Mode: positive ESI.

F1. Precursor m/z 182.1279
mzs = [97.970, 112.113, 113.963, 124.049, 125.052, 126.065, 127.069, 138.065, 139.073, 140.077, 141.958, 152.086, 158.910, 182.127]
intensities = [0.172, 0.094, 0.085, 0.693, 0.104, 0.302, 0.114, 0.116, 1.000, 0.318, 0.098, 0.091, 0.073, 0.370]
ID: Best ion formula, uncertain: C9H16N3O+. The call may need more than this one scan. Estimated probability 0.84. Elutes at 185 s.
Assigned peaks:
124.049 C5H6N3O+ (loss of C4H10)
126.065 C5H8N3O+ (loss of C4H8)
138.065 C6H8N3O+ (loss of C3H8)
139.073 C6H9N3O+•
182.127 C9H16N3O+ (precursor)

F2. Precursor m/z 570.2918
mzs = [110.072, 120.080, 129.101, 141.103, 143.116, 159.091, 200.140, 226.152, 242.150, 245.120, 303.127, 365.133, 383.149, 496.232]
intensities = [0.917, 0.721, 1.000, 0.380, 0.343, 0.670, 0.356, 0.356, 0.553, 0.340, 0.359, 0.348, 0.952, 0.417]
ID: Best ion formula, uncertain: C29H40N5O7+. The call may need more than this one scan. Estimated probability 0.66. Elutes at 260 s.
Assigned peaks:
120.080 C8H10N+
159.091 C10H11N2+
242.150 C11H20N3O3+
245.120 C18H15N+•
303.127 C11H19N4O6+
365.133 C17H21N2O7+
383.149 C22H23O6+ (loss of C7H17N5O)

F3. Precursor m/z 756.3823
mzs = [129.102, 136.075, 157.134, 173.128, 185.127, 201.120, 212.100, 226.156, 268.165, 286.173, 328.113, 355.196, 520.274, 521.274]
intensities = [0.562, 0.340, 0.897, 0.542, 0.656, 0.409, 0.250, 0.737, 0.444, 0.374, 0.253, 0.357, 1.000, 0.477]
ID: Low-mass fragments fit 157.134 C8H17N2O+. Elutes at 270 s.

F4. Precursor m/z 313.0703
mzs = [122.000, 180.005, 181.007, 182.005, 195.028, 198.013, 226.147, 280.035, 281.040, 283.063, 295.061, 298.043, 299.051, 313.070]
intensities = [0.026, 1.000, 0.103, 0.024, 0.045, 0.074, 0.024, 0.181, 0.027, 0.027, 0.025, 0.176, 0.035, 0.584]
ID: Composition C17H13O6+; not identified further. A better scan would help confirm this. Estimated probability 0.98. Elutes at 360 s.
Ranked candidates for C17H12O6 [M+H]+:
Betavulgarin, COc1c2c(cc3occ(-c4ccccc4O)c(=O)c13)OCO2 0.24
Irisone A, COc1ccccc1-c1coc2cc3c(c(O)c2c1=O)OCO3 0.09
COc1c2c(cc3c(=O)c(-c4ccc(O)cc4)coc13)OCO2 0.05
Irisolone, COc1c2c(cc3occ(-c4ccc(O)cc4)c(=O)c13)OCO2 0.03
none of these 0.59
Assigned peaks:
195.028 C9H7O5+ (loss of C8H6O)
313.070 C17H13O6+ (precursor)

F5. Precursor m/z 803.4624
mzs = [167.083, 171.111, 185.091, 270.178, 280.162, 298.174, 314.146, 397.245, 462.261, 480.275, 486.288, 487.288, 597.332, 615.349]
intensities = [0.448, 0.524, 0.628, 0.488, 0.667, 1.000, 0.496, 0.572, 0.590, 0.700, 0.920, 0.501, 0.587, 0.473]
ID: Not annotated. Elutes at 308 s.

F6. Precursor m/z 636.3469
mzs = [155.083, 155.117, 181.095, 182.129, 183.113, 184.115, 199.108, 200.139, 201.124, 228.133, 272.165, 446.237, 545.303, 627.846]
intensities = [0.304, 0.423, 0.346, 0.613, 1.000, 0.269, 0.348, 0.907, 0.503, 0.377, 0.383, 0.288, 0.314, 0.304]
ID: No confident match or formula. Elutes at 218 s.

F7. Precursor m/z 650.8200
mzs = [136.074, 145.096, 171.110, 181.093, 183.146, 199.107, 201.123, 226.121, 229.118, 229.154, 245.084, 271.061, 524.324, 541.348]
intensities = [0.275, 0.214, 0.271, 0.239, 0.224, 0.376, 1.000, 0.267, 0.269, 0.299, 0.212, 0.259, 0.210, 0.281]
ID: Low-mass fragments fit 145.096 C6H13N2O2+. Elutes at 240 s.

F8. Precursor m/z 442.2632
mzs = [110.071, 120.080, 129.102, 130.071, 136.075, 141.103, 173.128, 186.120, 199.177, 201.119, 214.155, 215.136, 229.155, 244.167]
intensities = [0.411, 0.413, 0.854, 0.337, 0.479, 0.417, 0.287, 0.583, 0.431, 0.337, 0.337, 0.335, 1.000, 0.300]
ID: Ion C20H36N5O6+, likely [M+H]+ of C20H35N5O6; structure open. A better scan would help confirm this. Estimated probability 0.74. Elutes at 191 s.
Ranked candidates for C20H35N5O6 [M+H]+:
CCC(C)C(NC(=O)C1CCCN1C(=O)C(NC(=O)C(N)CC(N)=O)C(C)C)C(=O)O (in silico) 0.08
CC(C)CC(NC(=O)C1CCCN1C(=O)C(NC(=O)C(N)CC(N)=O)C(C)C)C(=O)O (in silico) 0.05
none of these 0.87
Assigned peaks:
110.071 C5H8N3+
120.080 C8H10N+
136.075 C8H10NO+
173.128 C8H17N2O2+
229.155 C14H19N3+•
244.167 C16H22NO+ (loss of C4H14N4O5)

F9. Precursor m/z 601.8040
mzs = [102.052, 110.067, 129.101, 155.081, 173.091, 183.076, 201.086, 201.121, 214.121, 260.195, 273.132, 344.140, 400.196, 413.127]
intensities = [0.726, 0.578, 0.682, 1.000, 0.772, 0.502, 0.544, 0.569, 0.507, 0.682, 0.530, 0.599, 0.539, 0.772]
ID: No confident match or formula. Elutes at 292 s.

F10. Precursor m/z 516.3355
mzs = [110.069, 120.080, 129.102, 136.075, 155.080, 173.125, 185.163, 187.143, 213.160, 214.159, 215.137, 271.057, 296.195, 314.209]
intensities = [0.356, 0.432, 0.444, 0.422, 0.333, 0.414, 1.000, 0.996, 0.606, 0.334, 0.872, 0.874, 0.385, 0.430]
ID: Ion C24H46N5O7+, likely [M+H]+ of C24H45N5O7; structure open. A better scan would help confirm this. Estimated probability 0.92. Elutes at 226 s.
Assigned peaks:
120.080 C8H10N+
136.075 C8H10NO+
155.080 C7H11N2O2+
187.143 C9H19N2O2+
213.160 C11H21N2O2+
214.159 C15H20N+
215.137 C10H19N2O3+
296.195 C15H26N3O3+

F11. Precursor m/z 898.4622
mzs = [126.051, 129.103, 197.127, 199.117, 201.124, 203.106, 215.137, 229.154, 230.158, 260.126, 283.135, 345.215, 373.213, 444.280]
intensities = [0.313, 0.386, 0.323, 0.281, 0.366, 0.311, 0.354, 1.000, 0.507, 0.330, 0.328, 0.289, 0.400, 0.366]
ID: Unassigned. Elutes at 273 s.

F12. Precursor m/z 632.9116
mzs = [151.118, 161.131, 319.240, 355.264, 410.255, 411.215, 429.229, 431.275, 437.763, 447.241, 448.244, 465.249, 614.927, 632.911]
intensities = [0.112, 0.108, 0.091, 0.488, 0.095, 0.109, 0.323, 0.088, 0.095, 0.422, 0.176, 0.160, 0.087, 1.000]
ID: Low-mass fragments fit 161.131 C12H17+. Elutes at 388 s.

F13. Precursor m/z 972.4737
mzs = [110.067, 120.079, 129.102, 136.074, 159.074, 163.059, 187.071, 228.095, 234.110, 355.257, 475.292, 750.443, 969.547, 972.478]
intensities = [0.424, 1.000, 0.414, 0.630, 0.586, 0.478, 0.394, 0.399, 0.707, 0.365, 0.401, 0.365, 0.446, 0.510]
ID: No annotation. Elutes at 368 s.

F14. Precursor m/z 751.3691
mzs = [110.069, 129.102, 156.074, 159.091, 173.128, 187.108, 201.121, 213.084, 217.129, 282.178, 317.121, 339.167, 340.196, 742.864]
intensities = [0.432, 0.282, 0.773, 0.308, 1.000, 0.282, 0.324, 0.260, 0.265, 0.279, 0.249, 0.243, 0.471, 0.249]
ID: Low-mass fragments fit 159.091 C10H11N2+. Often a marker: 159.091 (tryptophan immonium); isomers are possible. Elutes at 268 s.

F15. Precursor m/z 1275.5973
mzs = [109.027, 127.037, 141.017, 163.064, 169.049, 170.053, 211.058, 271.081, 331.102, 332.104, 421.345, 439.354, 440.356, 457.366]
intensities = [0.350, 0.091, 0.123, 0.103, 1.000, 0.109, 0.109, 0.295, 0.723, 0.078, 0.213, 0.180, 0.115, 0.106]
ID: [M+H]+ of C61H94O28; probably Soyasaponin Af, CC(=O)OCC1OC(OC2C(O)COC(OC3C(O)C(C)(C)CC4C5=CCC6C7(C)CCC(OC8OC(C(=O)O)C(O)C(O)C8OC8OC(CO)C(O)C(O)C8O)C(C)(CO)C7CCC6(C)C5(C)CCC43C)C2O)C(OC(C)=O)C(OC(C)=O)C1OC(C)=O or a near isomer. Likely class: Organooxygen compounds. Estimated probability 0.77. Elutes at 398 s.
Ranked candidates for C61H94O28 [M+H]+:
Soyasaponin Af, CC(=O)OCC1OC(OC2C(O)COC(OC3C(O)C(C)(C)CC4C5=CCC6C7(C)CCC(OC8OC(C(=O)O)C(O)C(O)C8OC8OC(CO)C(O)C(O)C8O)C(C)(CO)C7CCC6(C)C5(C)CCC43C)C2O)C(OC(C)=O)C(OC(C)=O)C1OC(C)=O 0.77
none of these 0.23
Assigned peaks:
109.027 C6H5O2+
127.037 C6H7O3+
141.017 C6H5O4+
169.049 C8H9O4+
211.058 C10H11O5+
271.081 C12H15O7+
331.102 C14H19O9+
421.345 C30H45O+
439.354 C30H47O2+
457.366 C30H49O3+

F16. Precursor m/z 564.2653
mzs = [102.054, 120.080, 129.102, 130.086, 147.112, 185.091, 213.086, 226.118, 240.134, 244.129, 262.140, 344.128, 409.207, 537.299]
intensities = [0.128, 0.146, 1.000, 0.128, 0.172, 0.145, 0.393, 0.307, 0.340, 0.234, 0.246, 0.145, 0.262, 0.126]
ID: Low-mass fragments fit 147.112 C6H15N2O2+, 130.086 C6H12NO2+, 120.080 C8H10N+, 102.054 C4H8NO2+. Elutes at 234 s.

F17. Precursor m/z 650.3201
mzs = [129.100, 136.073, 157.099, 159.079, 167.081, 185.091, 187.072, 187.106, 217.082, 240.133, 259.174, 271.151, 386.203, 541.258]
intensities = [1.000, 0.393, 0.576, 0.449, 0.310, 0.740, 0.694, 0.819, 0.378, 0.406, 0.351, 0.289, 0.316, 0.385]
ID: No confident match or formula. Elutes at 288 s.

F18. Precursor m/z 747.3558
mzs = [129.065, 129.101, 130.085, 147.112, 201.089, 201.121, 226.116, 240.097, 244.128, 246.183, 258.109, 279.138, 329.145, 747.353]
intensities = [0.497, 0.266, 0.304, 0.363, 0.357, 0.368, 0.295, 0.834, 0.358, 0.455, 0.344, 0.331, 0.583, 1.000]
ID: Low-mass fragments fit 147.112 C6H15N2O2+, 129.065 C5H9N2O2+. Elutes at 230 s.

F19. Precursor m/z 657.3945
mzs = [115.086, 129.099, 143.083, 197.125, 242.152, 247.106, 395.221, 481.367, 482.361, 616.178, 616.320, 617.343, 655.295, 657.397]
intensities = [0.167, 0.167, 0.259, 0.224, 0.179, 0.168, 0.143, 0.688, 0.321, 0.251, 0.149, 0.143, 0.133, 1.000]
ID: Low-mass fragments fit 115.086 C5H11N2O+. Elutes at 455 s.

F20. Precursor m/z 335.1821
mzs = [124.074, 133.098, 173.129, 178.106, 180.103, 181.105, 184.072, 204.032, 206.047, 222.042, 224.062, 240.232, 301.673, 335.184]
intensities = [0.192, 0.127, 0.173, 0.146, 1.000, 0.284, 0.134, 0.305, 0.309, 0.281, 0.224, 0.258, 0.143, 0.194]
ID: Losses from the precursor: C6H10O5 to 173.129. Elutes at 423 s.

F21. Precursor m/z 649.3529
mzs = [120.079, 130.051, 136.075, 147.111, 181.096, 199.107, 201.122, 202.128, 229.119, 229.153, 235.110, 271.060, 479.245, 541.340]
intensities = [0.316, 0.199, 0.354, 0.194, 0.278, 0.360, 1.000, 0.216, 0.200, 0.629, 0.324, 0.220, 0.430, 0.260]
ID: Low-mass fragments fit 136.075 C8H10NO+. Often a marker: 136.075 (tyrosine immonium); isomers are possible. Elutes at 240 s.

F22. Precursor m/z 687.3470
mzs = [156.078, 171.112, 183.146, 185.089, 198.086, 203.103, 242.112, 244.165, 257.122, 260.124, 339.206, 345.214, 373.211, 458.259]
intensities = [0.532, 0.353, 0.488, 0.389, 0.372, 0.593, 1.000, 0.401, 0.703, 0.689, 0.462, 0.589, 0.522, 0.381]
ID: Unassigned. Elutes at 216 s.

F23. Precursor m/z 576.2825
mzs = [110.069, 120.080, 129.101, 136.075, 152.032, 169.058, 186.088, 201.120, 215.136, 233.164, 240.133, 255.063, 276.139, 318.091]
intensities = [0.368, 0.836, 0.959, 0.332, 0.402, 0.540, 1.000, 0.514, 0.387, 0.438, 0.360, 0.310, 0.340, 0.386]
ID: Low-mass fragments fit 120.080 C8H10N+. Often a marker: 120.080 (phenylalanine immonium); isomers are possible. Elutes at 244 s.

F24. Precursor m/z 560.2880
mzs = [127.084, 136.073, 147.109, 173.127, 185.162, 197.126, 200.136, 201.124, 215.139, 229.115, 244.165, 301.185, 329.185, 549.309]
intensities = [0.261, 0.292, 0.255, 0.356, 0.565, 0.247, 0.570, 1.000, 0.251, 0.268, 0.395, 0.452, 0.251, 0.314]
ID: No annotation. Elutes at 215 s.

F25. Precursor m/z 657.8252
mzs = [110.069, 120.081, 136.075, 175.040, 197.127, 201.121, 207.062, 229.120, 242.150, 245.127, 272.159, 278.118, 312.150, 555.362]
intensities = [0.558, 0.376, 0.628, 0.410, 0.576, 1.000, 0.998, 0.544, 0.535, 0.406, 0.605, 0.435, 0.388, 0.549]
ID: Low-mass fragments fit 120.081 C8H10N+. Often a marker: 120.081 (phenylalanine immonium); isomers are possible. Elutes at 264 s.

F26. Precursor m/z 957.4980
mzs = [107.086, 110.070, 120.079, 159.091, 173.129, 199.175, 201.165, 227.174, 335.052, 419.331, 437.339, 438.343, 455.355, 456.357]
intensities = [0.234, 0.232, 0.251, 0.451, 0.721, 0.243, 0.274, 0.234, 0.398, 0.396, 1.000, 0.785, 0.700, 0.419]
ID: Low-mass fragments fit 159.091 C10H11N2+, 110.070 C5H8N3+, 107.086 C8H11+. Often a marker: 159.091 (tryptophan immonium), 110.070 (histidine immonium); isomers are possible. Elutes at 367 s.

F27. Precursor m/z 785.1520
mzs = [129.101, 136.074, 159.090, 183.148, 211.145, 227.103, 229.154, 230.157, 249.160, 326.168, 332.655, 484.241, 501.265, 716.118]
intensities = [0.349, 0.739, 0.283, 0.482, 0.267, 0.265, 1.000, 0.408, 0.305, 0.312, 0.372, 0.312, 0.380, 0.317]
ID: Low-mass fragments fit 159.090 C10H11N2+. Often a marker: 159.090 (tryptophan immonium); isomers are possible. Elutes at 258 s.

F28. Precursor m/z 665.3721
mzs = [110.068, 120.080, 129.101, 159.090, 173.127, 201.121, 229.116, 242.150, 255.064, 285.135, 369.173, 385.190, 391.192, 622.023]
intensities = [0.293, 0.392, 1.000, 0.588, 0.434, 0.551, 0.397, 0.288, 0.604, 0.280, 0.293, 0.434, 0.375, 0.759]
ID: Low-mass fragments fit 159.090 C10H11N2+, 120.080 C8H10N+. Often a marker: 159.090 (tryptophan immonium), 120.080 (phenylalanine immonium); isomers are possible. Elutes at 245 s.

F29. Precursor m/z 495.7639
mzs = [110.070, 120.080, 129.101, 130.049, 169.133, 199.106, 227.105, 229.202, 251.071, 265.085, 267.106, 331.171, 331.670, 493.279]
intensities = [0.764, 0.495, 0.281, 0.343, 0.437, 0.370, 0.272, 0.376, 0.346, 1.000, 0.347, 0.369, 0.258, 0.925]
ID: Low-mass fragments fit 169.133 C9H17N2O+, 130.049 C5H8NO3+, 120.080 C8H10N+. Often a marker: 120.080 (phenylalanine immonium); isomers are possible. Elutes at 207 s.

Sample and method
Mass spectrometer: maXis
Preparation in this study: Aqueous and organic extraction fractions; LC-MS on a Bruker maXis QTOF.
Sample metadata: run type: pooled QC
Study: Mouse dataset
Accession: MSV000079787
